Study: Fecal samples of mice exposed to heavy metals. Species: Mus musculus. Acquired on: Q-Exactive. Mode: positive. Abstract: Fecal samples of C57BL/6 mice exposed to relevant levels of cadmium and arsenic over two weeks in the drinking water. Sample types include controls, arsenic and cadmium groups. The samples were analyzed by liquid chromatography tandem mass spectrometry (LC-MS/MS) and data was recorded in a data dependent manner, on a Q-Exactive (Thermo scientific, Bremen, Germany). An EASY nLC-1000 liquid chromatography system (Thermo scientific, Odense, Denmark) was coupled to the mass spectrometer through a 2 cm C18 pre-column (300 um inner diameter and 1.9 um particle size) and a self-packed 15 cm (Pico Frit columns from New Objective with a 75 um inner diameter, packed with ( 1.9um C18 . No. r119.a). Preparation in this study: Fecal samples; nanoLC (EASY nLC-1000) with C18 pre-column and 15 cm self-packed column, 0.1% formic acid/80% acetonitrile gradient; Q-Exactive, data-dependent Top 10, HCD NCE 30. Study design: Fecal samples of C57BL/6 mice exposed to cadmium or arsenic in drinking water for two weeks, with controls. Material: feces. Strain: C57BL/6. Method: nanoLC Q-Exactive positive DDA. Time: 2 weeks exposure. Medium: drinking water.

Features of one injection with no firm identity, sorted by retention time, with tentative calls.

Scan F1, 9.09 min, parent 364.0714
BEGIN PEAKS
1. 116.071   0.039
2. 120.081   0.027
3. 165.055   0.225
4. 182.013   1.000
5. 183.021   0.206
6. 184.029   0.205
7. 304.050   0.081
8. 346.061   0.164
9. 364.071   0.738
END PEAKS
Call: Mass differences fit H2O to 346.061. Formula: undetermined. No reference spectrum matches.

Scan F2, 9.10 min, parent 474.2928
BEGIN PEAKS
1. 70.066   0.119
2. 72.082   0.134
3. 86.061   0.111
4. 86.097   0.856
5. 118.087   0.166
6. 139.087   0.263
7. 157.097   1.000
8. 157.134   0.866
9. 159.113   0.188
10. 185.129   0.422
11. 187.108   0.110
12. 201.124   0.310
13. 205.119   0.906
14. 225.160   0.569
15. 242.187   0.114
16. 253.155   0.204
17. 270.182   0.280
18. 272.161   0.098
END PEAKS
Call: Likely formula C21H39N5O7 ([M+H]+, ion C21H40N5O7+).
Peak assignments: 272.161 C12H22N3O4+; 270.182 C13H24N3O3+; 253.155 C13H21N2O3+; 242.187 C12H24N3O2+; 225.160 C12H21N2O2+; 205.119 C8H17N2O4+; 201.124 C9H17N2O3+; 187.108 C8H15N2O3+; 185.129 C9H17N2O2+; 159.113 C7H15N2O2+; 157.134 C8H17N2O+; 157.097 C7H13N2O2+; 139.087 C7H11N2O+; 118.087 C5H12NO2+; 86.097 C5H12N+; 86.061 C4H8NO+; 72.082 C4H10N+; 70.066 C4H8N+

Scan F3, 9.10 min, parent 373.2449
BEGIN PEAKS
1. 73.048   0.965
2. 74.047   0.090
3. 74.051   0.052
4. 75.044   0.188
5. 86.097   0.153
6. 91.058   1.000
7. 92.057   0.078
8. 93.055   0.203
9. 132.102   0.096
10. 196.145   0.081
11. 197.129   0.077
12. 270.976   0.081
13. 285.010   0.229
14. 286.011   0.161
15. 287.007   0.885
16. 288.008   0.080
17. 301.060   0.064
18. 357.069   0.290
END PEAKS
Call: Ion formula C17H33N4O5+; adduct and structure open. This scan alone may not settle the call. Much of the strong signal is not assigned to this ion.

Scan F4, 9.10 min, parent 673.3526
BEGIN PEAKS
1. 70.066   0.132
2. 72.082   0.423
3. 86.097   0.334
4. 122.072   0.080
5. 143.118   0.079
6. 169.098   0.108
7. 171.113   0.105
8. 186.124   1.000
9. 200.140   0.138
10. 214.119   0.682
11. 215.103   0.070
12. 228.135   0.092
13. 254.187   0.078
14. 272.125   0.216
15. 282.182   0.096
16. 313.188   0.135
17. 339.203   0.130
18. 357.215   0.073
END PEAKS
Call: Low-mass fragments fit 122.072 C6H8N3+, 86.097 C5H12N+, 72.082 C4H10N+, 70.066 C4H8N+. Possible markers: 86.097 (leucine or isoleucine immonium). Formula: undetermined. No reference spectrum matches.

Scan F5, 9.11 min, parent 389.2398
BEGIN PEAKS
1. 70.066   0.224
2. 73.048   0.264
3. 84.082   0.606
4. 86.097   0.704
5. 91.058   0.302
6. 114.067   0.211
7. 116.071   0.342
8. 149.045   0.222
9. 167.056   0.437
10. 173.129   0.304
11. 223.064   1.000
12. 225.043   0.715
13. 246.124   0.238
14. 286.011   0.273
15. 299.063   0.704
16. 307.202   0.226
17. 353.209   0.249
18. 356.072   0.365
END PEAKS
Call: Low-mass fragments fit 149.045 C5H9O5+, 116.071 C5H10NO2+, 114.067 C4H8N3O+, 86.097 C5H12N+, 84.082 C5H10N+, 70.066 C4H8N+. Possible markers: 86.097 (leucine or isoleucine immonium), 84.082 (lysine or pipecolate immonium), 70.066 (proline immonium). Formula: undetermined. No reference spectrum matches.

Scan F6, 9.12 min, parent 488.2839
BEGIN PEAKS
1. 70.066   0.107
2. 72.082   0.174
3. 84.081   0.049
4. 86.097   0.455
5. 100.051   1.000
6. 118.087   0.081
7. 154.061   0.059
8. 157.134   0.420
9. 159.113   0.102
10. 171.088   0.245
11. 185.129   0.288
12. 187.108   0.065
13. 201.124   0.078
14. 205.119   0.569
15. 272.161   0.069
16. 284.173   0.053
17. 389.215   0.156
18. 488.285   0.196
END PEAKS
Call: Low-mass fragments fit 171.088 C6H11N4O2+, 154.061 C6H8N3O2+, 118.087 C5H12NO2+, 100.051 C3H6N3O+, 86.097 C5H12N+, 72.082 C4H10N+, 70.066 C4H8N+. Possible markers: 86.097 (leucine or isoleucine immonium). Formula: undetermined. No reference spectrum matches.

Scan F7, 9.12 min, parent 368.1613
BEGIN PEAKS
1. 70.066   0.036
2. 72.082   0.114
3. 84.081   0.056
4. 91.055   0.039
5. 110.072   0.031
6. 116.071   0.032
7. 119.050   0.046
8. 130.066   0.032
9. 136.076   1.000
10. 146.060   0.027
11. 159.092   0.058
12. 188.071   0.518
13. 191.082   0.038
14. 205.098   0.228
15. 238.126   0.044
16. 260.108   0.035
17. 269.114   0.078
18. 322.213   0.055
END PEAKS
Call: Likely YW dipeptide, NC(Cc1ccc(O)cc1)C(=O)NC(Cc1c[nH]c2ccccc12)C(=O)O or a close isomer (C20H21N3O4, [M+H]+). Likely class: Carboxylic acids and derivatives.
Peak assignments: 205.098 C11H13N2O2+; 188.071 C11H10NO2+; 159.092 C10H11N2+; 136.076 C8H10NO+; 119.050 C8H7O+; 84.081 C5H10N+; 72.082 C4H10N+
Ranked candidates for C20H21N3O4 [M+H]+: 0.73 YW dipeptide, NC(Cc1ccc(O)cc1)C(=O)NC(Cc1c[nH]c2ccccc12)C(=O)O; 0.27 something else

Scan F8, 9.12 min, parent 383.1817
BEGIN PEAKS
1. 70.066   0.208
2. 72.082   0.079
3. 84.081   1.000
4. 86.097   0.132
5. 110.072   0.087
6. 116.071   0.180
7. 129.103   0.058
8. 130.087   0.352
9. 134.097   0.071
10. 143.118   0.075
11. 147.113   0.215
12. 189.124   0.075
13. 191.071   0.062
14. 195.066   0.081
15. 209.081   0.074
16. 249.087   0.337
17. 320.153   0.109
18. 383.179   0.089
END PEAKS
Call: Ion formula probably C18H27N2O7+. Likely class: Carboxylic acids and derivatives. This scan alone may not settle the call.
Peak assignments: 383.179 C18H27N2O7+ precursor; 249.087 C12H13N2O4+; 209.081 C11H13O4+; 195.066 C10H11O4+; 191.071 C11H11O3+; 189.124 C8H17N2O3+; 147.113 C6H15N2O2+; 143.118 C7H15N2O+; 134.097 C9H12N+; 130.087 C6H12NO2+; 129.103 C6H13N2O+; 116.071 C5H10NO2+; 86.097 C5H12N+; 84.081 C5H10N+; 72.082 C4H10N+; 70.066 C4H8N+

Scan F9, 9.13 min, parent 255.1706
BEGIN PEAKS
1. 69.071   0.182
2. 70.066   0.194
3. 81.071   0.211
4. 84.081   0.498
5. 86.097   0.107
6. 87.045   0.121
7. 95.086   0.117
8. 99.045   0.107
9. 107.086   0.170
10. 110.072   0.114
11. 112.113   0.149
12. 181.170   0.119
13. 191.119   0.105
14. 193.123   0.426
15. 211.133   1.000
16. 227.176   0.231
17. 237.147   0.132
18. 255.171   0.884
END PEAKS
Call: Ion formula C13H23N2O3+; adduct and structure open. This scan alone may not settle the call.
Peak assignments: 255.171 C13H23N2O3+ precursor; 227.176 C12H23N2O2+; 211.133 C12H19O3+; 193.123 C12H17O2+; 191.119 C11H15N2O+; 181.170 C11H21N2+; 112.113 C7H14N+; 107.086 C8H11+; 99.045 C5H7O2+; 95.086 C7H11+; 87.045 C4H7O2+; 86.097 C5H12N+; 84.081 C5H10N+; 81.071 C6H9+; 70.066 C4H8N+; 69.071 C5H9+

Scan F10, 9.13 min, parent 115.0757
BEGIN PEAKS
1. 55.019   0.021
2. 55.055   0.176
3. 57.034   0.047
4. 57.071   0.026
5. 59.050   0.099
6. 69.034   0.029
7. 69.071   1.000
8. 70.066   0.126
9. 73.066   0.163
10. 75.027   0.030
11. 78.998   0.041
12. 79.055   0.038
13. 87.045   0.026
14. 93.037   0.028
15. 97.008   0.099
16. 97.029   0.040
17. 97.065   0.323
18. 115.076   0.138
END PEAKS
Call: Mass differences fit H2O to 97.065, C2H2O to 73.066, CH2O2 to 69.071, C2H4O2 to 55.055. Low-mass fragments fit 97.065 C6H9O+, 73.066 C4H9O+, 70.066 C4H8N+, 69.071 C5H9+, 59.050 C3H7O+, 55.055 C4H7+. Formula: undetermined. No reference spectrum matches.

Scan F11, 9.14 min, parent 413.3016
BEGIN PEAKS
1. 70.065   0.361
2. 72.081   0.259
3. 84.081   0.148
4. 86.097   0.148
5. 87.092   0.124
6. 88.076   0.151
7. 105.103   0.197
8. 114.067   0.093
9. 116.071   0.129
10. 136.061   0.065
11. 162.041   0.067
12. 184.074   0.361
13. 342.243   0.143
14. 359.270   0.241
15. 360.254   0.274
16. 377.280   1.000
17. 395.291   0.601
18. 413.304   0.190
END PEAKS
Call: Mass differences fit 3 H2O to 359.270. Low-mass fragments fit 116.071 C5H10NO2+, 114.067 C4H8N3O+, 105.103 C4H13N2O+, 88.076 C4H10NO+, 87.092 C4H11N2+, 86.097 C5H12N+, 84.081 C5H10N+, 72.081 C4H10N+, 70.065 C4H8N+. Possible markers: 70.065 (proline immonium). Formula: undetermined. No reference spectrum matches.

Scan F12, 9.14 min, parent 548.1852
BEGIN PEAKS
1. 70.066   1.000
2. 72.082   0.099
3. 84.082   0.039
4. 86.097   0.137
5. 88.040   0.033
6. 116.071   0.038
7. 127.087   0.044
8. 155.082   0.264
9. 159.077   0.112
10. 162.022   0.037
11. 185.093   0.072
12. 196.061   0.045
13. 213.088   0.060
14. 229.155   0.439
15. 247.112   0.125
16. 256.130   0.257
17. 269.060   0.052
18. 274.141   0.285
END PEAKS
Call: Low-mass fragments fit 159.077 C6H11N2O3+, 86.097 C5H12N+, 72.082 C4H10N+, 70.066 C4H8N+. Possible markers: 70.066 (proline immonium). Formula: undetermined. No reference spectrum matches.

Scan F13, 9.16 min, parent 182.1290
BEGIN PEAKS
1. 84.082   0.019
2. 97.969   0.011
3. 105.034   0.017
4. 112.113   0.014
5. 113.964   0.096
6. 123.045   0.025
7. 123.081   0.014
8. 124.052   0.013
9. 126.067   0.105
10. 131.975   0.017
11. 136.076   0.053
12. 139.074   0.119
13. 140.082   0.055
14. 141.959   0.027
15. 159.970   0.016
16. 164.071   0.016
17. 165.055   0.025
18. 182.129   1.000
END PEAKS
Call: Likely formula C9H15N3O ([M+H]+, ion C9H16N3O+).
Peak assignments: 182.129 C9H16N3O+ precursor; 140.082 C6H10N3O+; 139.074 C6H9N3O+•; 136.076 C8H10NO+; 126.067 C5H8N3O+; 124.052 C5H6N3O+; 123.081 C8H11O+; 112.113 C7H14N+; 84.082 C5H10N+

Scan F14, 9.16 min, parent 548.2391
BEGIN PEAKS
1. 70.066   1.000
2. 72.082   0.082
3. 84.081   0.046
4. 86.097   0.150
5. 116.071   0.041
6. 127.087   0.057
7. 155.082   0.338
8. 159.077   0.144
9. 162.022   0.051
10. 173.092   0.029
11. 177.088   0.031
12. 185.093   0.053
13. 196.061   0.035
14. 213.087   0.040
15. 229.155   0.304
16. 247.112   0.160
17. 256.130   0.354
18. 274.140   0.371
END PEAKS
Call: Ion formula probably C22H38N5O9S+.
Peak assignments: 274.140 C11H20N3O5+; 256.130 C11H18N3O4+; 229.155 C11H21N2O3+; 185.093 C8H13N2O3+; 162.022 C5H8NO3S+; 159.077 C6H11N2O3+; 155.082 C7H11N2O2+; 127.087 C6H11N2O+; 116.071 C5H10NO2+; 86.097 C5H12N+; 84.081 C5H10N+; 72.082 C4H10N+; 70.066 C4H8N+

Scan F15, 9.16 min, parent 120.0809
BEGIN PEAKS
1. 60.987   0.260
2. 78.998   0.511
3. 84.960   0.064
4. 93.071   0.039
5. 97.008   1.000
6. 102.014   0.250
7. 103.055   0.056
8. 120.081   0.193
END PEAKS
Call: Ion formula probably C8H10N+. This scan alone may not settle the call.

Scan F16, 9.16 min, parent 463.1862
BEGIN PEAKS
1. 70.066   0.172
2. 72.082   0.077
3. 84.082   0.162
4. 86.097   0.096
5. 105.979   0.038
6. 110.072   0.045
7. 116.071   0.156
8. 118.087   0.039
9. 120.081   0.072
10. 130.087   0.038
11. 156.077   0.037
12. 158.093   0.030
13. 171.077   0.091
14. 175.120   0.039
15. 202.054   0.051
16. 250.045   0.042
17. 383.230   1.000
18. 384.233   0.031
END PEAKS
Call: Mass differences fit SO3 to 383.230. Low-mass fragments fit 171.077 C7H11N2O3+, 120.081 C8H10N+, 116.071 C5H10NO2+, 86.097 C5H12N+, 84.082 C5H10N+, 72.082 C4H10N+, 70.066 C4H8N+. Possible markers: 84.082 (lysine or pipecolate immonium), 70.066 (proline immonium). Ranked ion formulas (unconfirmed): C18H31N4O8S+, score 0.12. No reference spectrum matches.

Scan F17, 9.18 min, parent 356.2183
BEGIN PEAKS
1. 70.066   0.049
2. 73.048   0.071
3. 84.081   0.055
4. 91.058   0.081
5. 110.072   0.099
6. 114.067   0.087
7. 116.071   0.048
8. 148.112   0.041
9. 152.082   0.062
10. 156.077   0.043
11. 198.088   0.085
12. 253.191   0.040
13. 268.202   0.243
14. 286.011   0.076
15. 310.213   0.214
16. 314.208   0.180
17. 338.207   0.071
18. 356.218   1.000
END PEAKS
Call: [M+H]+ of C17H29N3O5; best candidate, uncertain: N(alpha)-acetyl-N(tele)-(1,4-dihydroxynonan-3-yl)-histidine, CCCCCC(O)C(CCO)n1cnc(CC(NC(C)=O)C(=O)O)c1. Likely class: Carboxylic acids and derivatives.
Peak assignments: 356.218 C17H30N3O5+ precursor; 314.208 C15H28N3O4+; 310.213 C16H28N3O3+; 268.202 C14H26N3O2+; 253.191 C14H25N2O2+; 198.088 C8H12N3O3+; 156.077 C6H10N3O2+; 152.082 C7H10N3O+; 148.112 C10H14N+; 116.071 C5H10NO2+; 114.067 C4H8N3O+; 110.072 C5H8N3+; 84.081 C5H10N+; 70.066 C4H8N+
Ranked candidates for C17H29N3O5 [M+H]+: 0.54 N(alpha)-acetyl-N(tele)-(1,4-dihydroxynonan-3-yl)-histidine, CCCCCC(O)C(CCO)n1cnc(CC(NC(C)=O)C(=O)O)c1; 0.46 something else

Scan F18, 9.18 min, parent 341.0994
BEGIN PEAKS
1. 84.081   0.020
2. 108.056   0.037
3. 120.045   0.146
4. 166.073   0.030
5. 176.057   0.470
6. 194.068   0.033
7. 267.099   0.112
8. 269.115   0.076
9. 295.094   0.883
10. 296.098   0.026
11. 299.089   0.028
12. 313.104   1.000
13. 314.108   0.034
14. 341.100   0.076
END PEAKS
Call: Ion formula C15H13N6O4+; adduct and structure open.
Peak assignments: 341.100 C15H13N6O4+ precursor; 295.094 C14H11N6O2+; 269.115 C13H13N6O+; 267.099 C13H11N6O+; 176.057 C7H6N5O+; 120.045 C7H6NO+

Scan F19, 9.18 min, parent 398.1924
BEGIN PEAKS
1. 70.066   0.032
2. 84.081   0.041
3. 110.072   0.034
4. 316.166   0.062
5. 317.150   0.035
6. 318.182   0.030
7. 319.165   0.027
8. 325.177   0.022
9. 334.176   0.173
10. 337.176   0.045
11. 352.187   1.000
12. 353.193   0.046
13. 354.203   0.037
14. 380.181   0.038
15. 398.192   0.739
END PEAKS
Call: Ion formula probably C18H28N3O7+.

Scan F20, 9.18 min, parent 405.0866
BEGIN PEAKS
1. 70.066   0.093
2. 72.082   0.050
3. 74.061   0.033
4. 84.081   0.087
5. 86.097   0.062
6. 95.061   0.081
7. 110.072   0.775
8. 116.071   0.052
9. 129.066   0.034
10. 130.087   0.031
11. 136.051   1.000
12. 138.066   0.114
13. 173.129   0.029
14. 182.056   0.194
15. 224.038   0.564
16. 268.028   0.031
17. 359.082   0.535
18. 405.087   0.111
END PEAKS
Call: Mass differences fit CH2O2 to 359.082. Ranked ion formulas (unconfirmed): C17H17N4O6S+, score 0.64; C20H14ClN6O2+, score 0.16. The first would be C17H16N4O6S as [M+H]+. Under C17H17N4O6S+: peaks explained: 359.082 C16H15N4O4S+, 182.056 C7H8N3O3+, 138.066 C6H8N3O+, 136.051 C6H6N3O+, 116.071 C5H10NO2+, 110.072 C5H8N3+, 95.061 C5H7N2+, 84.081 C5H10N+, 72.082 C4H10N+, 70.066 C4H8N+. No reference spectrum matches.

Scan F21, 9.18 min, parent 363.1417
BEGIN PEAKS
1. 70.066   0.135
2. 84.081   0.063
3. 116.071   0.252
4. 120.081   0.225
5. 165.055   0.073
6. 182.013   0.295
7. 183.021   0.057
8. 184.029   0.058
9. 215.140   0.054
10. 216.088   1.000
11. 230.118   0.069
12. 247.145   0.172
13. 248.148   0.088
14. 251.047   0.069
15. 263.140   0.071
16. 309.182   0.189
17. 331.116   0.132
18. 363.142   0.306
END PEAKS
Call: Mass differences fit CH4O to 331.116. Low-mass fragments fit 120.081 C8H10N+, 116.071 C5H10NO2+, 84.081 C5H10N+, 70.066 C4H8N+. Possible markers: 120.081 (phenylalanine immonium). Formula: undetermined. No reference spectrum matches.

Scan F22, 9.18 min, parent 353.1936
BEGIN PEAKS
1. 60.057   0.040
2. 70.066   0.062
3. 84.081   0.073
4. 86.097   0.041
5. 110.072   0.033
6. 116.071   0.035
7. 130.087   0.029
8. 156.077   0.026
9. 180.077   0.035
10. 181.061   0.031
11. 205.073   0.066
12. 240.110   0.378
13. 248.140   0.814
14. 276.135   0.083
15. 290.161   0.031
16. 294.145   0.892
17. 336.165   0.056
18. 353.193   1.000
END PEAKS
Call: Ion formula probably C15H25N6O4+.
Peak assignments: 353.193 C15H25N6O4+ precursor; 294.145 C14H20N3O4+; 276.135 C14H18N3O3+; 248.140 C13H18N3O2+; 240.110 C9H14N5O3+; 205.073 C9H9N4O2+; 86.097 C5H12N+; 84.081 C5H10N+; 70.066 C4H8N+

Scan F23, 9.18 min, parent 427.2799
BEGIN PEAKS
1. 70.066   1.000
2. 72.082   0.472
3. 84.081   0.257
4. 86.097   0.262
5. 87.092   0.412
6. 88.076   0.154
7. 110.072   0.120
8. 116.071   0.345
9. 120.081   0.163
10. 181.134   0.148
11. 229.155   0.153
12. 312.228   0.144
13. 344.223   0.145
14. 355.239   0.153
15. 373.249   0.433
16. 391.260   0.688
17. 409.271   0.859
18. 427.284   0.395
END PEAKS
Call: Ion formula probably C22H39N2O6+.
Peak assignments: 427.284 C22H39N2O6+ precursor; 409.271 C22H37N2O5+; 391.260 C22H35N2O4+; 373.249 C22H33N2O3+; 355.239 C22H31N2O2+; 344.223 C21H30NO3+; 229.155 C11H21N2O3+; 181.134 C10H17N2O+; 120.081 C8H10N+; 116.071 C5H10NO2+; 88.076 C4H10NO+; 87.092 C4H11N2+; 86.097 C5H12N+; 84.081 C5H10N+; 72.082 C4H10N+; 70.066 C4H8N+

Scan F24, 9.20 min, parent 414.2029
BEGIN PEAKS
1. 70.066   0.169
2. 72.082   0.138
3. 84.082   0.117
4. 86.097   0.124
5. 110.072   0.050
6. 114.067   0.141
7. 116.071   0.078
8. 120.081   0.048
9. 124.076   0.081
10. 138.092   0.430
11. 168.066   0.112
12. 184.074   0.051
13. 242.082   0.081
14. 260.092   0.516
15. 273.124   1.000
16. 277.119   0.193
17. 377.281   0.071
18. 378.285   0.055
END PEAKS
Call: Ranked ion formulas (unconfirmed): C22H28N3O5+, score 0.57. The first would be C22H27N3O5 as [M+H]+. Under C22H28N3O5+: assigned ions: 277.119 C14H17N2O4+, 273.124 C15H17N2O3+, 260.092 C14H14NO4+, 242.082 C14H12NO3+, 168.066 C8H10NO3+, 138.092 C8H12NO+, 124.076 C7H10NO+, 120.081 C8H10N+, 116.071 C5H10NO2+, 114.067 C4H8N3O+, 110.072 C5H8N3+, 86.097 C5H12N+, 84.082 C5H10N+, 72.082 C4H10N+, 70.066 C4H8N+. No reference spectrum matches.

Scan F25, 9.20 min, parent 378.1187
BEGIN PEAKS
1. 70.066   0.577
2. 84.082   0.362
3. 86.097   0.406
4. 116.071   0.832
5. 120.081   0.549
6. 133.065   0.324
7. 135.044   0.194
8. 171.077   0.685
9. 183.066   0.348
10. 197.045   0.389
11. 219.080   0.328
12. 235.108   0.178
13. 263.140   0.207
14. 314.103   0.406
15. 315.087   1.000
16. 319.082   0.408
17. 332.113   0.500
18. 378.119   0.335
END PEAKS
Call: Mass differences fit CH2O2 + H2O to 314.103. Low-mass fragments fit 171.077 C7H11N2O3+, 120.081 C8H10N+, 116.071 C5H10NO2+, 86.097 C5H12N+, 84.082 C5H10N+, 70.066 C4H8N+. Possible markers: 120.081 (phenylalanine immonium), 86.097 (leucine or isoleucine immonium), 84.082 (lysine or pipecolate immonium). Formula: undetermined. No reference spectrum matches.
